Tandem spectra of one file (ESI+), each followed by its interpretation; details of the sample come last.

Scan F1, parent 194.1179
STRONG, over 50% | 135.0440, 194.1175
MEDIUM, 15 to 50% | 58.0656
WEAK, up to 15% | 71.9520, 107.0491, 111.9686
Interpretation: [M]+ of C11H16NO2; best candidate, uncertain: (4-carboxyphenyl)methyl-trimethylazanium, C[N+](C)(C)Cc1ccc(C(=O)O)cc1. (p = 0.58). Retention time: 2.2 min.
Candidates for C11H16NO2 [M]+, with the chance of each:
58% (4-carboxyphenyl)methyl-trimethylazanium, C[N+](C)(C)Cc1ccc(C(=O)O)cc1
6% (3-carboxyphenyl)methyl-trimethylazanium, C[N+](C)(C)Cc1cccc(C(=O)O)c1
36% not listed
Assigned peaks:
m/z 58.0656 C3H8N+
m/z 135.0440 C8H7O2+
m/z 194.1175 C11H16NO2+ precursor

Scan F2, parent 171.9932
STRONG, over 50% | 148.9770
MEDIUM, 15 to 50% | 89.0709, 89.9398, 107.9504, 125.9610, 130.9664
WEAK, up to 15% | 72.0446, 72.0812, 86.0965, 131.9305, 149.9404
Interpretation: Reads as inorganic or metal-containing ion. (p = 0.80). Retention time: 2.2 min.

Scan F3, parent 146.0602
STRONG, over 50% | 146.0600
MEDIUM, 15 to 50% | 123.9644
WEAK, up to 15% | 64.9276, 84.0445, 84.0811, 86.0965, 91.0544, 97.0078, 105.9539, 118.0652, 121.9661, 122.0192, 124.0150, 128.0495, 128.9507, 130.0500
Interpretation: Ion formula C9H8NO+; adduct and structure open. Retention time: 2.3 min.

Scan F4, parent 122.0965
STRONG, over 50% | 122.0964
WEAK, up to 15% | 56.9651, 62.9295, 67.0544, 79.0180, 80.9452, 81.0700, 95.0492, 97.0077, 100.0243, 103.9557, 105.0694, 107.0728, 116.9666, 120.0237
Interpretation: Likely formula C8H11N ([M+H]+, ion C8H12N+). Retention time: 2.3 min.

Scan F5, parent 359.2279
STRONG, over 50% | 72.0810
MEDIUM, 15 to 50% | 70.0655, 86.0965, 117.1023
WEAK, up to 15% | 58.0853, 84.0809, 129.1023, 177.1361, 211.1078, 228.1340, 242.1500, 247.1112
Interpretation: [M+H]+ of C16H30N4O5; a weak lead is Val-Gln-Ile, CCC(C)C(NC(=O)C(CCC(N)=O)NC(=O)C(N)C(C)C)C(=O)O or something close to it. (p = 0.50). Retention time: 2.3 min.
Candidates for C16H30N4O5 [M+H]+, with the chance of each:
15% Val-Gln-Ile, CCC(C)C(NC(=O)C(CCC(N)=O)NC(=O)C(N)C(C)C)C(=O)O
13% Val-Gln-Leu, CC(C)CC(NC(=O)C(CCC(N)=O)NC(=O)C(N)C(C)C)C(=O)O
72% not listed
Assigned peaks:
m/z 70.0655 C4H8N+
m/z 72.0810 C4H10N+
m/z 84.0809 C5H10N+
m/z 86.0965 C5H12N+
m/z 117.1023 C5H13N2O+
m/z 129.1023 C6H13N2O+
m/z 211.1078 C10H15N2O3+
m/z 228.1340 C10H18N3O3+
m/z 242.1500 C11H20N3O3+

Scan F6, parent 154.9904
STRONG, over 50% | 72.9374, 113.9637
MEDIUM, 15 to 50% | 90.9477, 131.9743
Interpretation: Reads as inorganic or metal-containing ion. (p = 0.80). Retention time: 2.4 min.

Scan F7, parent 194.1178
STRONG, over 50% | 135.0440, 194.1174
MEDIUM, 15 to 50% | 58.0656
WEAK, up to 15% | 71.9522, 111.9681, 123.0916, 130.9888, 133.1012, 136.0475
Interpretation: [M]+ of C11H16NO2; best candidate, uncertain: (4-carboxyphenyl)methyl-trimethylazanium, C[N+](C)(C)Cc1ccc(C(=O)O)cc1. (p = 0.57). Retention time: 2.4 min.
Candidates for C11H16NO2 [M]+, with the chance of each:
57% (4-carboxyphenyl)methyl-trimethylazanium, C[N+](C)(C)Cc1ccc(C(=O)O)cc1
6% (3-carboxyphenyl)methyl-trimethylazanium, C[N+](C)(C)Cc1cccc(C(=O)O)c1
37% not listed
Assigned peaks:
m/z 58.0656 C3H8N+
m/z 133.1012 C10H13+
m/z 135.0440 C8H7O2+
m/z 194.1174 C11H16NO2+ precursor

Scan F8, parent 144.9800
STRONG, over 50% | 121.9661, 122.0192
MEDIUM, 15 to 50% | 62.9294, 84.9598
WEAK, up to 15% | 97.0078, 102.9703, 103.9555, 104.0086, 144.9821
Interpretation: Reads as inorganic or metal-containing ion. (p = 0.80). Retention time: 2.4 min.

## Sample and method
Species: Rattus
Mass spectrometer: Q Exactive
Study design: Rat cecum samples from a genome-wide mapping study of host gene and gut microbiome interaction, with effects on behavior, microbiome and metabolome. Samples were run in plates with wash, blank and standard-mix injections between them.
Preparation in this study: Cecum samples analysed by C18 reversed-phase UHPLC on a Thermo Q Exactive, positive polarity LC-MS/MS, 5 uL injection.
Material: cecum
Method: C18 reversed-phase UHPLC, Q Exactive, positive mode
Study: SEED - Rat Cecum
Tags: SEED, CMI, rat, cecum
Repository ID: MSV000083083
